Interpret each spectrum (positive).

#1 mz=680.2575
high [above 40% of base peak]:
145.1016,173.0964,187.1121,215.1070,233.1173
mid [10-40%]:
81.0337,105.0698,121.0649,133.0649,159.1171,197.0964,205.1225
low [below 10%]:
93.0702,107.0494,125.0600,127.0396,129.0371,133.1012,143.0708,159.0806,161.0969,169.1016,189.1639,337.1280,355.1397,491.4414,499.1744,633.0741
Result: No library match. Ranked ion formulas (unconfirmed): C32H42NO15+ (94% of fragment height). Fragments with one fitting formula: 159.1171 C12H15+, 145.1016 C11H13+, 121.0649 C8H9O+, 105.0698 C8H9+, 81.0337 C5H5O+. RT = 196 s

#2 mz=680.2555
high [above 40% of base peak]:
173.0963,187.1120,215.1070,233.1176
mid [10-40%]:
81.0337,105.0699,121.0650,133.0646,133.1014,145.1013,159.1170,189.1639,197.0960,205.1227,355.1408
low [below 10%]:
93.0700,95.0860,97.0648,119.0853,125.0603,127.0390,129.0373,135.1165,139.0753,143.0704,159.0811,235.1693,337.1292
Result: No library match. Ranked ion formulas (unconfirmed): C32H42NO15+ (100% of fragment height). If right, neutral C32H38O15, [M+NH4]+. If C32H42NO15+: fragments: 233.1176 C14H17O3+, 215.1070 C14H15O2+, 187.1120 C13H15O+, 173.0963 C12H13O+, 145.1013 C11H13+, 121.0650 C8H9O+. RT = 197 s

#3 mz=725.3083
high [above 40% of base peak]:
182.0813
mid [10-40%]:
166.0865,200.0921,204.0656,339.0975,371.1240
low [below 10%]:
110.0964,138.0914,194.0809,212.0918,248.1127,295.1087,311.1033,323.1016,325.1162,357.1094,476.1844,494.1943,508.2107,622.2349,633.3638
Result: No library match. Ranked ion formulas (unconfirmed): C41H45N2O10+ (94% of fragment height). Fragments with one fitting formula: 138.0914 C8H12NO+. RT = 165 s

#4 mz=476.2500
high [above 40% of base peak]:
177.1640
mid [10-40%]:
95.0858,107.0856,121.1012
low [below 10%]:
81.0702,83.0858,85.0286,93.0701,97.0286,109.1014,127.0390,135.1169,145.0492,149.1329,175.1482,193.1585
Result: Peaks explained: 177.1640 C13H21+, 121.1012 C9H13+, 107.0856 C8H11+, 95.0858 C7H11+. C22H38NO10+; most likely C22H34O10 as [M+NH4]+. No structure assigned. Estimated probability 0.82. RT = 200 s

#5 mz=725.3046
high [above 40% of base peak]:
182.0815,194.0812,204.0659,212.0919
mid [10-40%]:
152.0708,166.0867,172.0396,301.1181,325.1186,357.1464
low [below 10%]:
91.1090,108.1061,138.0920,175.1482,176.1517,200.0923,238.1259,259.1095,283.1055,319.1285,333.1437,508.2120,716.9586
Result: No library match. No confident formula. Fragments with one fitting formula: 166.0867 C9H12NO2+, 152.0708 C8H10NO2+. RT = 161 s

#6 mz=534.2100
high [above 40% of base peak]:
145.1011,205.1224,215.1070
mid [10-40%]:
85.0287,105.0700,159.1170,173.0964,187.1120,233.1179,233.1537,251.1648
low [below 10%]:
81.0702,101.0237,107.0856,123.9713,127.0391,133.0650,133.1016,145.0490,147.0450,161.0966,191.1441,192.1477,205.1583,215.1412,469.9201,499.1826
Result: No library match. No confident formula. Fragments with one fitting formula: 159.1170 C12H15+, 145.1011 C11H13+, 127.0391 C6H7O3+, 105.0700 C8H9+, 85.0287 C4H5O2+. RT = 187 s

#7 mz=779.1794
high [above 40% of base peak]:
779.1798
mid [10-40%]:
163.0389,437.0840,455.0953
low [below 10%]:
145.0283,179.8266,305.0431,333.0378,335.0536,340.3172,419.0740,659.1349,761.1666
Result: Peaks explained: 455.0953 C21H20NaO10+, 437.0840 C21H18NaO9+, 305.0431 C16H10NaO5+, 163.0389 C9H7O3+. Tentatively Isovitexin 7-O-(6'''-caffeoyl)-glucopyranoside, O=C(C=Cc1ccc(O)c(O)c1)OCC1OC(Oc2cc3oc(-c4ccc(O)cc4)cc(=O)c3c(O)c2C2OC(CO)C(O)C(O)C2O)C(O)C(O)C1O or a related isomer (C36H36O18, [M+Na]+). Estimated probability 0.53. RT = 152 s.
Ranked candidates for C36H36O18 [M+Na]+: Isovitexin 7-O-(6'''-caffeoyl)-glucopyranoside, O=C(C=Cc1ccc(O)c(O)c1)OCC1OC(Oc2cc3oc(-c4ccc(O)cc4)cc(=O)c3c(O)c2C2OC(CO)C(O)C(O)C2O)C(O)C(O)C1O (0.13); O=C(C=Cc1ccc(O)c(O)c1)OCC1OC(OC2C(c3c(O)cc4oc(-c5ccc(O)cc5)cc(=O)c4c3O)OC(CO)C(O)C2O)C(O)C(O)C1O (0.06); not listed (0.81)

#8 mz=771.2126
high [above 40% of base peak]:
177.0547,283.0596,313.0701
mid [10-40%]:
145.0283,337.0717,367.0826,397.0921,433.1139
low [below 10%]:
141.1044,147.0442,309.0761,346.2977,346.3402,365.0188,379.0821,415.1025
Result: Ion formula probably C37H39O18+. This scan alone may not settle the call. Estimated probability 0.85. RT = 168 s

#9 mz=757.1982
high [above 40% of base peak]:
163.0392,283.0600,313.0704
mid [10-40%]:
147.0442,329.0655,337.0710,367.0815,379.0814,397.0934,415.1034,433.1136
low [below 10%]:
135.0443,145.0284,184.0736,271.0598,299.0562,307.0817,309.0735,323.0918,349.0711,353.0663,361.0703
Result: Fragments: 313.0704 C17H13O6+, 163.0392 C9H7O3+. Tentatively O=C(C=Cc1ccc(O)c(O)c1)OCC1OC(OC2C(c3c(O)cc4oc(-c5ccc(O)cc5)cc(=O)c4c3O)OC(CO)C(O)C2O)C(O)C(O)C1O or a related isomer (C36H36O18, [M+H]+). Estimated probability 0.53. RT = 158 s.
Ranked candidates for C36H36O18 [M+H]+: O=C(C=Cc1ccc(O)c(O)c1)OCC1OC(OC2C(c3c(O)cc4oc(-c5ccc(O)cc5)cc(=O)c4c3O)OC(CO)C(O)C2O)C(O)C(O)C1O (0.23); Isovitexin 7-O-(6'''-caffeoyl)-glucopyranoside, O=C(C=Cc1ccc(O)c(O)c1)OCC1OC(Oc2cc3oc(-c4ccc(O)cc4)cc(=O)c3c(O)c2C2OC(CO)C(O)C(O)C2O)C(O)C(O)C1O (0.08); not listed (0.69)

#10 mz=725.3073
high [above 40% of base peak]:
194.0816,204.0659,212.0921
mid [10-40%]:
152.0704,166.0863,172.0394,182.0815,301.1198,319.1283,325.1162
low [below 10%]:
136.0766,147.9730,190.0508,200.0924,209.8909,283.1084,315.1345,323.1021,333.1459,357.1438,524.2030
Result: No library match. Ranked ion formulas (unconfirmed): C41H45N2O10+ (96% of fragment height). RT = 158 s

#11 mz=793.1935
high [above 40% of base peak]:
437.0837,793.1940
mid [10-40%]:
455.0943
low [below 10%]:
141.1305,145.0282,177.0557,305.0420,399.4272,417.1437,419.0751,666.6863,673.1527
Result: Fragments: 455.0943 C21H20NaO10+, 437.0837 C21H18NaO9+. Tentatively 6'''-Feruloylsaponarin, COc1cc(C=CC(=O)OCC2OC(Oc3cc4oc(-c5ccc(O)cc5)cc(=O)c4c(O)c3C3OC(CO)C(O)C(O)C3O)C(O)C(O)C2O)ccc1O or a related isomer (C37H38O18, [M+Na]+). Likely class: Flavonoids. Estimated probability 0.53. RT = 161 s.
Ranked candidates for C37H38O18 [M+Na]+: 2''-O-(6-feruloylglucosyl)isovitexin, COc1cc(C=CC(=O)OCC2OC(OC3C(c4c(O)cc5oc(-c6ccc(O)cc6)cc(=O)c5c4O)OC(CO)C(O)C3O)C(O)C(O)C2O)ccc1O (0.27); 6'''-Feruloylsaponarin, COc1cc(C=CC(=O)OCC2OC(Oc3cc4oc(-c5ccc(O)cc5)cc(=O)c4c(O)c3C3OC(CO)C(O)C(O)C3O)C(O)C(O)C2O)ccc1O (0.12); not listed (0.61)

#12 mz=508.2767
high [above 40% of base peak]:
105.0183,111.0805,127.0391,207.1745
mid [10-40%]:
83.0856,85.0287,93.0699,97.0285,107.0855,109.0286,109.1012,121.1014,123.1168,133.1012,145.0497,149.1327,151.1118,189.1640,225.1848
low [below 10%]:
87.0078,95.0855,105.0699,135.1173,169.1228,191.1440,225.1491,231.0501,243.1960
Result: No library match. Ranked ion formulas (unconfirmed): C24H46NO6S2+ (100% of fragment height). Fragments with one fitting formula: 127.0391 C6H7O3+, 111.0805 C7H11O+, 107.0855 C8H11+, 105.0183 C3H5O4+, 85.0287 C4H5O2+. RT = 188 s

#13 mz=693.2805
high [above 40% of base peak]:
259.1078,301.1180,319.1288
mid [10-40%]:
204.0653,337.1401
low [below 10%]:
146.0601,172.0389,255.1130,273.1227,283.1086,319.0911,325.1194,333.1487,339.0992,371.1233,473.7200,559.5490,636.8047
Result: C35H41N4O11+; most likely C35H40N4O11 as [M+H]+. No structure assigned. Estimated probability 0.73. RT = 170 s.
Ranked candidates for C35H40N4O11 [M+H]+: COC(=O)C1C(=O)c2c([nH]c(Cc3[nH]c(C=O)c(C)c3CCO)c2C)C1c1[nH]c(C=C2NC(=O)C(C(O)CO)=C2CO)c(C)c1CCC(=O)O (in silico) (0.11); not listed (0.89)

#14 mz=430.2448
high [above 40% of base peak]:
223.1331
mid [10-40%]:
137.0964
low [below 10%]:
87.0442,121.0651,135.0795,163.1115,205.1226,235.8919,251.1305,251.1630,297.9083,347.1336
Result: Fragments: 223.1331 C13H19O3+, 205.1226 C13H17O2+, 163.1115 C11H15O+, 137.0964 C9H13O+, 121.0651 C8H9O+, 87.0442 C4H7O2+. Ion formula probably C21H36NO8+. Estimated probability 0.66. RT = 139 s

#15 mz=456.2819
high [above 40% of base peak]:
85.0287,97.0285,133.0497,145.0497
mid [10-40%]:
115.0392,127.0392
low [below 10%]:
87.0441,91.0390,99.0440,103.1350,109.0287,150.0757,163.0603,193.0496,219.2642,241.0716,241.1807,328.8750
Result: Fragments: 145.0497 C6H9O4+, 133.0497 C5H9O4+, 97.0285 C5H5O2+, 85.0287 C4H5O2+. Tentatively CCCCCCCCOC1OC(COC2OC(C)C(O)C(O)C2O)C(O)C(O)C1O or a related isomer (C20H38O10, [M+NH4]+). Estimated probability 0.52. RT = 205 s

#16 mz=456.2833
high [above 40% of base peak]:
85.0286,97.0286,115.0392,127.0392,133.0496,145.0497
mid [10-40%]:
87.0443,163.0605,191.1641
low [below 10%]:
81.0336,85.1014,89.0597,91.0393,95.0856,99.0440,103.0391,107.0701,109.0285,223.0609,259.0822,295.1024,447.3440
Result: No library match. No confident formula. Fragments with one fitting formula: 145.0497 C6H9O4+, 127.0392 C6H7O3+, 115.0392 C5H7O3+, 97.0286 C5H5O2+, 85.0286 C4H5O2+. RT = 203 s

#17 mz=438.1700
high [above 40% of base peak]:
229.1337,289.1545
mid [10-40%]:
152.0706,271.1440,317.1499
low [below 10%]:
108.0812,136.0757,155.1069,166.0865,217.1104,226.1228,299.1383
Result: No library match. Ranked ion formulas (unconfirmed): C20H28N3O6S+ (98% of fragment height). If right, neutral C20H27N3O6S, [M+H]+. If C20H28N3O6S+: main product ions: 317.1499 C17H21N2O4+, 299.1383 C17H19N2O3+, 289.1545 C16H21N2O3+, 271.1440 C16H19N2O2+, 229.1337 C14H17N2O+, 152.0706 C8H10NO2+. RT = 145 s

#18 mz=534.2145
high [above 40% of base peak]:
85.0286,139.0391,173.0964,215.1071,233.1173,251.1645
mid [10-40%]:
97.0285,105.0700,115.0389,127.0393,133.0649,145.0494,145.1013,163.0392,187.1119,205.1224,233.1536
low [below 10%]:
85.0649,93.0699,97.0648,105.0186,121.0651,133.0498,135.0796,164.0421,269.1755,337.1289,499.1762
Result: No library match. Ranked ion formulas (unconfirmed): C18H36N3O15+ (97% of fragment height). Fragments with one fitting formula: 145.1013 C11H13+, 139.0391 C7H7O3+, 127.0393 C6H7O3+, 97.0285 C5H5O2+, 85.0286 C4H5O2+. RT = 179 s

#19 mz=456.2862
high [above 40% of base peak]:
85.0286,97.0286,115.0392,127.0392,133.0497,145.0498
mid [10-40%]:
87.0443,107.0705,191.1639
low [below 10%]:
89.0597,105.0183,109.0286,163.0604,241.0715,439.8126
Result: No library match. No confident formula. Fragments with one fitting formula: 145.0498 C6H9O4+, 127.0392 C6H7O3+, 115.0392 C5H7O3+, 97.0286 C5H5O2+, 85.0286 C4H5O2+. RT = 204 s

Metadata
Species: Cucumis melo
Mass spectrometer: q-exactive
Treatment: untreated seeds (control)
Time: 45 days plant
Material: leaf
Data set: Bacterized plants 2 - control and 3610
MassIVE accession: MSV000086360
